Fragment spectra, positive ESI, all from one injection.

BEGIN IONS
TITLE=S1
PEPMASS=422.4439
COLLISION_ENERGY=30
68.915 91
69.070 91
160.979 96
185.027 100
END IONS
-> Ion formula probably C29H57O+. What was isolated is the M+1 isotope of that ion. The spectrum may be mixed. Retention time: 633 s.

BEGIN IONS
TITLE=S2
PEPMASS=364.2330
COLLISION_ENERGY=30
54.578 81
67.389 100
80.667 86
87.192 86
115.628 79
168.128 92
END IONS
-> Ion formula probably C17H34NO7+. This ion alone may not settle the call. Some main peaks are unassigned, so the spectrum may be mixed. Retention time: 616 s.

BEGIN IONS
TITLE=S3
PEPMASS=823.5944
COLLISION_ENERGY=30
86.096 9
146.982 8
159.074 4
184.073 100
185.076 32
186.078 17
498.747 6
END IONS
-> Probably PC 38:6, C46H80NO8P, as [M+NH4]+. (p = 0.83). Retention time: 620 s.
Annotated peaks: 86.096 C5H12N+; 184.073 C5H15NO4P+

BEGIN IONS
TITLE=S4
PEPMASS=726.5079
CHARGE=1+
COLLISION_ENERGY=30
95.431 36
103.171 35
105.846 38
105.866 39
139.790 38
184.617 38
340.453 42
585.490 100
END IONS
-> Ion formula probably C40H73NO8P+. This scan alone may not settle the call. Some main peaks are unassigned, so the spectrum may be mixed. Retention time: 633 s.

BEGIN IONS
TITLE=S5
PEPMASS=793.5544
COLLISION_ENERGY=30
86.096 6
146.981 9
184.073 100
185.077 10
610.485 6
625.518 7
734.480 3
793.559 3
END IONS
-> Ion formula probably C45H79NO8P+. The spectrum may be mixed. Retention time: 654 s.

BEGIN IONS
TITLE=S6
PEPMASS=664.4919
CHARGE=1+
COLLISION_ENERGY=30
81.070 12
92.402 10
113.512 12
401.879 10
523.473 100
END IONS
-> Ion formula probably C35H71NO8P+. Retention time: 645 s.

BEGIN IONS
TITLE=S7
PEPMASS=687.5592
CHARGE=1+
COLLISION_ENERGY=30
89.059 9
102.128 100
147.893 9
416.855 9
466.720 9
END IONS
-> Fragments with one fitting formula: 102.128 C6H16N+, 89.059 C4H9O2+. Retention time: 661 s.

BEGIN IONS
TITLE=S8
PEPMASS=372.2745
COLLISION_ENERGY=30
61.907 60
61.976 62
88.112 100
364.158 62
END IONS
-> Ion formula probably C20H38NO5+. This scan alone may not settle the call. Some main peaks are unassigned, so the spectrum may be mixed. The spectrum may be mixed. Retention time: 629 s.

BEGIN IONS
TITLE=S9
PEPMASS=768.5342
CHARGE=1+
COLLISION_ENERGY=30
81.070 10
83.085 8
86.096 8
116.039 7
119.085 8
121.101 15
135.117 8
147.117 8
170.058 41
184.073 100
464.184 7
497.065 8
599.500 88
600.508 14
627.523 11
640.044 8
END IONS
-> Fragments with one fitting formula: 147.117 C11H15+, 135.117 C10H15+, 121.101 C9H13+, 119.085 C9H11+, 86.096 C5H12N+, 83.085 C6H11+, 81.070 C6H9+. Retention time: 611 s.

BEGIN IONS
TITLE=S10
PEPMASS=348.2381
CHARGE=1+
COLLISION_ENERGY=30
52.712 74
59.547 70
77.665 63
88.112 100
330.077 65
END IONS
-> Ion formula probably C17H34NO6+. This ion alone may not settle the call. Some main peaks are unassigned, so the spectrum may be mixed. The spectrum may be mixed. Retention time: 642 s.

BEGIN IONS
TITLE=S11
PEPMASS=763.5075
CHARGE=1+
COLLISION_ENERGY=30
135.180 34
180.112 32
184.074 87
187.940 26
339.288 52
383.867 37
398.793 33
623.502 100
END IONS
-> Ion formula probably C41H74NNaO8P+. The spectrum may be mixed. Retention time: 649 s.

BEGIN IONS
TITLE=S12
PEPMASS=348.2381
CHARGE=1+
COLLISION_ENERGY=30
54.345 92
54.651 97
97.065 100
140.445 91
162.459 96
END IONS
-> Ion formula probably C17H34NO6+. This ion alone may not settle the call. Some main peaks are unassigned, so the spectrum may be mixed. The spectrum may be mixed. Retention time: 621 s.

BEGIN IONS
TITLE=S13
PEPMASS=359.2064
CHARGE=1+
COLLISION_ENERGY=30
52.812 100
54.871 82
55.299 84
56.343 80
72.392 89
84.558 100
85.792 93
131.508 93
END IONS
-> Ion formula probably C18H31O7+. This ion alone may not settle the call. Some main peaks are unassigned, so the spectrum may be mixed. Retention time: 638 s.

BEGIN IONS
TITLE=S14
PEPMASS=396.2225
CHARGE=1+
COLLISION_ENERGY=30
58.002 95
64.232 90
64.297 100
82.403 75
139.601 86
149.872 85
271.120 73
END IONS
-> Ion formula probably C17H34NO9+. This ion alone may not settle the call. Some main peaks are unassigned, so the spectrum may be mixed. Retention time: 633 s.

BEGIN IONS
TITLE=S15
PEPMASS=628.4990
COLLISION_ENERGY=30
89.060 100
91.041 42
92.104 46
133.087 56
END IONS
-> Ion formula probably C32H70NO10+. (p = 0.72). Retention time: 615 s.
Annotated peaks: 89.060 C4H9O2+

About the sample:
MS platform: Thermo Orbitrap ID-X Tribrid
Study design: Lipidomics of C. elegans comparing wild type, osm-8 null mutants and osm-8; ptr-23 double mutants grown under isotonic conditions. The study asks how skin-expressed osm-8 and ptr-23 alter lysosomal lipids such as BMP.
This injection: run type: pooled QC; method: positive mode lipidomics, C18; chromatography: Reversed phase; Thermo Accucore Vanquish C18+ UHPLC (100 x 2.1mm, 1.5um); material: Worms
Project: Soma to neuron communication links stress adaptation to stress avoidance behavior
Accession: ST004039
